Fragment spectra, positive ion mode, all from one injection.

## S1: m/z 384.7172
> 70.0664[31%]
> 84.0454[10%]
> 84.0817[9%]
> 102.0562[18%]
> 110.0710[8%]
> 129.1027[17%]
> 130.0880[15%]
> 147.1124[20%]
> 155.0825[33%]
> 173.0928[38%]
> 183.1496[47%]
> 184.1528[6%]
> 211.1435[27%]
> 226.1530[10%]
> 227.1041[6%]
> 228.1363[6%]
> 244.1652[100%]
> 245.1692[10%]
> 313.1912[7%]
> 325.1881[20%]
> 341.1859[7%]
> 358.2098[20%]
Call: Fragments with one fitting formula: 173.0928 C7H13N2O3+, 155.0825 C7H11N2O2+, 102.0562 C4H8NO2+, 84.0817 C5H10N+, 84.0454 C4H6NO+. Elutes at 1.3 min.

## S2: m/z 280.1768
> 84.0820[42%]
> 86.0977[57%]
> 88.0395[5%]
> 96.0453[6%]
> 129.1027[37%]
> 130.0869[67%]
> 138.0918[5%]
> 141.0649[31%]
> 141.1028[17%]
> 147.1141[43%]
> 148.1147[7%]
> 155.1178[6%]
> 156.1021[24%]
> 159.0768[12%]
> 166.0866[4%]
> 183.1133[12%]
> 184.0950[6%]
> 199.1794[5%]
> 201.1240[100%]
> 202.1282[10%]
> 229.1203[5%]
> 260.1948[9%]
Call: Fragments with one fitting formula: 147.1141 C6H15N2O2+, 141.1028 C7H13N2O+, 130.0869 C6H12NO2+. Elutes at 2.6 min.

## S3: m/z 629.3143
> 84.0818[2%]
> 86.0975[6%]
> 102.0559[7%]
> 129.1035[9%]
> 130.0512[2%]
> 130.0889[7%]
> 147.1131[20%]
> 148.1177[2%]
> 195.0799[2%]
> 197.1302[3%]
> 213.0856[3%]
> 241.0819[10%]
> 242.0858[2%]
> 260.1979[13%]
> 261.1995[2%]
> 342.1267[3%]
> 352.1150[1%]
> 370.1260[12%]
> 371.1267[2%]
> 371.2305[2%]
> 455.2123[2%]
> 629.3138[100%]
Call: Fragments with one fitting formula: 147.1131 C6H15N2O2+, 130.0512 C5H8NO3+, 102.0559 C4H8NO2+, 86.0975 C5H12N+, 84.0818 C5H10N+. Elutes at 1.4 min.

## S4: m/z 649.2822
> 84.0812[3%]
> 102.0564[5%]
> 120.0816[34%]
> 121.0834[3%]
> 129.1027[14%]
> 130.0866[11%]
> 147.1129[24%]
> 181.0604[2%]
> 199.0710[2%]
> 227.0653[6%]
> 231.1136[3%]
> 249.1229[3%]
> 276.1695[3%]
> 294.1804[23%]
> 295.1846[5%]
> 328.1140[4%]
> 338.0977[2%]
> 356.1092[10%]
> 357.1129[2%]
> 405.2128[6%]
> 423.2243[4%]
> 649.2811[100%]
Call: Fragments with one fitting formula: 120.0816 C8H10N+, 84.0812 C5H10N+. Elutes at 2.8 min.

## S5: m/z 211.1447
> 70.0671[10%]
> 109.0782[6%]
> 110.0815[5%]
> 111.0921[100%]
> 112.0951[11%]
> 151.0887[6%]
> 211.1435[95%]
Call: Fragments with one fitting formula: 111.0921 C6H11N2+. Candidate ion formulas, none certain: C11H19N2O2+ (score 0.14, explains 42%). Elutes at 2.3 min.

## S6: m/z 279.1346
> 84.0797[4%]
> 120.0823[11%] C8H10N+
> 129.1022[12%]
> 147.0926[100%] C9H11N2+ (piece *n1cnc2cc(C)c(C)cc21)
> 148.0938[8%]
> 183.1140[4%]
Call: [M+H]+ of C14H18N2O4, probably alpha-ribazole, Cc1cc2ncn(C3OC(CO)C(O)C3O)c2cc1C. Elutes at 2.3 min.
Structure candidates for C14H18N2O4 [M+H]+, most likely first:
alpha-ribazole, Cc1cc2ncn(C3OC(CO)C(O)C3O)c2cc1C (80%)
something else (20%)

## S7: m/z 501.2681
> 84.0818[18%] C5H10N+
> 86.0968[24%] C5H12N+
> 125.0720[28%] C6H9N2O+
> 129.1025[100%]
> 177.0880[20%] C6H13N2O4+
> 183.1495[42%] C10H19N2O+
> 184.1084[17%] C8H14N3O2+
> 195.0768[32%] C9H11N2O3+
> 199.1086[18%] C9H15N2O3+
> 211.1450[18%] C11H19N2O2+
> 212.1030[25%] C7H12N6O2+•
> 220.1463[20%] C12H18N3O+
> 240.1347[75%]
> 266.1517[50%] C13H20N3O3+
> 307.1759[22%] C14H27O7+
> 308.1601[69%]
> 309.1675[17%]
> 325.1875[47%]
> 335.2057[31%] C12H27N6O5+
> 353.2186[40%] C16H33O8+
> 387.2254[18%] C17H31N4O6+
> 501.2724[21%] C21H37N6O8+ precursor
Call: Tentative composition C21H37N6O8+. This spectrum alone may not be enough to confirm it. Elutes at 1.4 min.

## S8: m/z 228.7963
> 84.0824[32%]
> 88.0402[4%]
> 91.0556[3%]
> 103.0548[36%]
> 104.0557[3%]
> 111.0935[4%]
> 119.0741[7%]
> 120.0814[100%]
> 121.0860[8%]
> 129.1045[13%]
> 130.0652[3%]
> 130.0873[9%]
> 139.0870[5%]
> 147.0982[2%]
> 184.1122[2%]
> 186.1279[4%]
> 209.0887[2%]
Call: No annotation. Elutes at 1.4 min.

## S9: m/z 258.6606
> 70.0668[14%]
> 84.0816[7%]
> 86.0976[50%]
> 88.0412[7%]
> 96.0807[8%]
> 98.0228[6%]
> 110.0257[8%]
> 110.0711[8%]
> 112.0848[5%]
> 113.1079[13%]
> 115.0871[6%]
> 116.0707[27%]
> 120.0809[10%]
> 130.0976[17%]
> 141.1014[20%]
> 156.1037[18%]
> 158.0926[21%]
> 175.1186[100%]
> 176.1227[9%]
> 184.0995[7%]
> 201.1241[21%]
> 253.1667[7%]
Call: Not annotated. Elutes at 2.8 min.

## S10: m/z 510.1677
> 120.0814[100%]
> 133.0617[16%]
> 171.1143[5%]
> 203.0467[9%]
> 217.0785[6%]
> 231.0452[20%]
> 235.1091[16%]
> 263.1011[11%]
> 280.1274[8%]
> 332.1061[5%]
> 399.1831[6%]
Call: Fragments with one fitting formula: 120.0814 C8H10N+. Candidate ion formulas, none certain: C24H29N3NaO6S+ (score 0.21, explains 100%). Elutes at 2.2 min.

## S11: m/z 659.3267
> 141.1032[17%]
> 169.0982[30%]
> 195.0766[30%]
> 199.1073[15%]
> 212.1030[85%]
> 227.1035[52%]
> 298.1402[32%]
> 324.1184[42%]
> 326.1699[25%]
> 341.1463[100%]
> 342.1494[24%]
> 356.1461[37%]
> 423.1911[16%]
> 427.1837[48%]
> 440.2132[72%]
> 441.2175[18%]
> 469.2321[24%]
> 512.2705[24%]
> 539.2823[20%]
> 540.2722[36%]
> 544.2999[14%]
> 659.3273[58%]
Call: Fragments with one fitting formula: 169.0982 C8H13N2O2+, 141.1032 C7H13N2O+. Elutes at 2.7 min.

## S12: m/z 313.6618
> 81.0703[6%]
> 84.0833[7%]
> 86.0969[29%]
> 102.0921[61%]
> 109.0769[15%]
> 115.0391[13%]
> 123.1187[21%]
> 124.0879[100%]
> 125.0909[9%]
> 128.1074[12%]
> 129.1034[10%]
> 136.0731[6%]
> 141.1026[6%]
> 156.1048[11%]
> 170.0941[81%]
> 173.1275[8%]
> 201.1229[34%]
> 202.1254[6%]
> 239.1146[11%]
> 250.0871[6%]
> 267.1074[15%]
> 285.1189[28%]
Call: Fragments with one fitting formula: 109.0769 C6H9N2+, 102.0921 C5H12NO+, 86.0969 C5H12N+, 81.0703 C6H9+. Elutes at 2.6 min.

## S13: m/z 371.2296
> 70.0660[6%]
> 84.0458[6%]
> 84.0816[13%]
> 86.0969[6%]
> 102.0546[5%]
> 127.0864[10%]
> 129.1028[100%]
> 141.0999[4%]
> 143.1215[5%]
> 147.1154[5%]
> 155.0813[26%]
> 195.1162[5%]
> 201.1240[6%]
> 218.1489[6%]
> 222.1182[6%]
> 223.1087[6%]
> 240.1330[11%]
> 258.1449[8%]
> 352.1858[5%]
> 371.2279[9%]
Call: Fragments with one fitting formula: 86.0969 C5H12N+, 84.0816 C5H10N+, 70.0660 C4H8N+. Elutes at 1.9 min.

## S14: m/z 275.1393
> 70.0711[6%]
> 84.0465[6%]
> 86.0968[6%] C5H12N+
> 95.0513[17%]
> 110.0713[11%]
> 111.0928[100%] C6H11N2+
> 112.0927[7%]
> 119.0486[21%]
> 123.0450[51%] C7H7O2+
> 129.1017[8%]
> 130.0894[6%]
> 137.0609[7%] C8H9O2+
> 147.0441[21%] C9H7O2+
> 165.0552[5%] C9H9O3+
> 168.0915[7%]
> 195.0768[8%] C9H11N2O3+
> 275.1408[45%] C15H19N2O3+ precursor
Call: Tentative composition C15H19N2O3+. Elutes at 1.4 min.

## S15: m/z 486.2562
> 70.0697[12%]
> 72.0832[10%]
> 125.0717[8%] C6H9N2O+
> 167.0812[7%]
> 169.1330[16%]
> 171.0775[11%] C7H11N2O3+
> 185.0939[75%] C8H13N2O3+
> 186.0932[7%] C12H12NO+
> 187.0706[8%]
> 196.0611[28%] C9H10NO4+
> 197.1271[8%]
> 199.1083[13%] C9H15N2O3+
> 213.0879[100%] C9H13N2O4+
> 214.0911[10%]
> 227.1028[17%] C8H13N5O3+•
> 294.1470[7%] C14H20N3O4+
> 302.1343[42%]
> 306.1880[7%]
> 312.1530[53%] C9H22N5O7+
> 313.1582[9%]
> 411.2244[14%]
> 486.2555[7%] C21H36N5O8+ precursor
Call: Ion C21H36N5O8+, likely [M+H]+ of C21H35N5O8; structure open. Elutes at 1.5 min.
Structure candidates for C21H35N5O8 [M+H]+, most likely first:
CC(C)C(NC(=O)C(NC(=O)C1CCCN1C(=O)C(N)CC(=O)O)C(C)C)C(=O)NCC(=O)O (in silico) (18%)
something else (82%)

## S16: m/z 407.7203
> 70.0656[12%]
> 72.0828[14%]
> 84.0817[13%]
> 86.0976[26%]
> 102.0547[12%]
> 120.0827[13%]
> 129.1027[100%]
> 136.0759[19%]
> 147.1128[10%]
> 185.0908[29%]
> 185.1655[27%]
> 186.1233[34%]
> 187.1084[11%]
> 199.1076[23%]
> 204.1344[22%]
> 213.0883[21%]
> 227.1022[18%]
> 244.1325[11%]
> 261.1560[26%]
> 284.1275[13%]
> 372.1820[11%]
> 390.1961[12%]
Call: Fragments with one fitting formula: 84.0817 C5H10N+, 70.0656 C4H8N+. Elutes at 1.7 min.

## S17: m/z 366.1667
> 84.0452[17%] C4H6NO+
> 86.0953[5%]
> 102.0555[89%] C4H8NO2+
> 103.0563[5%]
> 110.0607[6%] C6H8NO+
> 120.0811[100%] C8H10N+
> 121.0854[7%]
> 128.0721[9%] C6H10NO2+
> 129.1023[6%]
> 136.0762[9%] C8H10NO+
> 149.0579[6%]
> 155.0828[33%] C7H11N2O2+
> 156.0659[5%] C7H10NO3+
> 166.0859[72%]
> 167.0905[9%]
> 173.0922[100%] C7H13N2O3+
> 174.0949[7%]
> 201.0887[18%] C8H13N2O4+
> 231.1135[22%] C13H15N2O2+
> 232.1175[4%]
> 277.1182[21%]
> 278.1216[6%]
Call: [M+H]+ of C17H23N3O6; a weak lead is Glu-Ala-Phe, CC(NC(=O)C(N)CCC(=O)O)C(=O)NC(Cc1ccccc1)C(=O)O or something close to it. Elutes at 1.8 min.
Structure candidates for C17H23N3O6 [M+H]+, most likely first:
Glu-Ala-Phe, CC(NC(=O)C(N)CCC(=O)O)C(=O)NC(Cc1ccccc1)C(=O)O (19%)
Ala-Glu-Phe, CC(N)C(=O)NC(CCC(=O)O)C(=O)NC(Cc1ccccc1)C(=O)O (9%)
something else (72%)

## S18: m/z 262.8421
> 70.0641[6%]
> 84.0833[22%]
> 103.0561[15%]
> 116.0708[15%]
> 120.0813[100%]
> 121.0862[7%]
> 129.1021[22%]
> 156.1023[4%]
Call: No annotation. Elutes at 2.7 min.

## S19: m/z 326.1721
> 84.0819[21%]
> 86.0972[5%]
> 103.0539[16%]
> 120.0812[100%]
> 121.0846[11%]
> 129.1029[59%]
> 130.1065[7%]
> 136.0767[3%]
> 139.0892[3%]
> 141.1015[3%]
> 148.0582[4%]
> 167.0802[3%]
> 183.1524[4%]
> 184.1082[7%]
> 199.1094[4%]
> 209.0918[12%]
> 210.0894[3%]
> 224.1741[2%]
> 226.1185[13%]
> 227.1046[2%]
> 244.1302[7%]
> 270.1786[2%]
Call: Fragments with one fitting formula: 120.0812 C8H10N+, 86.0972 C5H12N+. Candidate ion formulas, none certain: C15H24N3O5+ (score 0.17, explains 53%). Elutes at 2.7 min.

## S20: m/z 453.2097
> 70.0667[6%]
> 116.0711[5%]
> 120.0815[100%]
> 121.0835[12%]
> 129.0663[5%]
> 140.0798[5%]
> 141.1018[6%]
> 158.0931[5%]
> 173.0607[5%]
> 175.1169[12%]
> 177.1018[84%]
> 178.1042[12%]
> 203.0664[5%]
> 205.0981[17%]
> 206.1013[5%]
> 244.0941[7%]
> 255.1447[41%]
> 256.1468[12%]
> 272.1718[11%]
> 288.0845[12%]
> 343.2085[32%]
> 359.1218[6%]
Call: Fragments with one fitting formula: 158.0931 C6H12N3O2+, 129.0663 C5H9N2O2+, 120.0815 C8H10N+. Elutes at 2.8 min.

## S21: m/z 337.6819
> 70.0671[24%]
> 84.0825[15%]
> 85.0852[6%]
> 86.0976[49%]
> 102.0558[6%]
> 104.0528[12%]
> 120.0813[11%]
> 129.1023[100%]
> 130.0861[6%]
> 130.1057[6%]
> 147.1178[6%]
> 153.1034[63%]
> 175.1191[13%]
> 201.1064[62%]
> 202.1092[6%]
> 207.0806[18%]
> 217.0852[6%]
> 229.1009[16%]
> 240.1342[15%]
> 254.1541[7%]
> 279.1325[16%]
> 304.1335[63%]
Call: Fragments with one fitting formula: 120.0813 C8H10N+, 102.0558 C4H8NO2+, 86.0976 C5H12N+. Elutes at 1.4 min.

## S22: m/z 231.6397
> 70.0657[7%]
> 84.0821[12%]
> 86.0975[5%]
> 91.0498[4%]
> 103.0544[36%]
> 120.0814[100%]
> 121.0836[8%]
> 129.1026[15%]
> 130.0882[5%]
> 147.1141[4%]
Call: Not annotated. Elutes at 1.6 min.

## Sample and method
Source given for the study: food metagenome
Mass spectrometer: maXis
Study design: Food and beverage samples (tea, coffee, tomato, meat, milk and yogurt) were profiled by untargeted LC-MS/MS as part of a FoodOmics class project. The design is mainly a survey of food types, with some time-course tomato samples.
Extract: ethanol
Method: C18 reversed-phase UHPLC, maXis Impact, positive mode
Material: beef
Project: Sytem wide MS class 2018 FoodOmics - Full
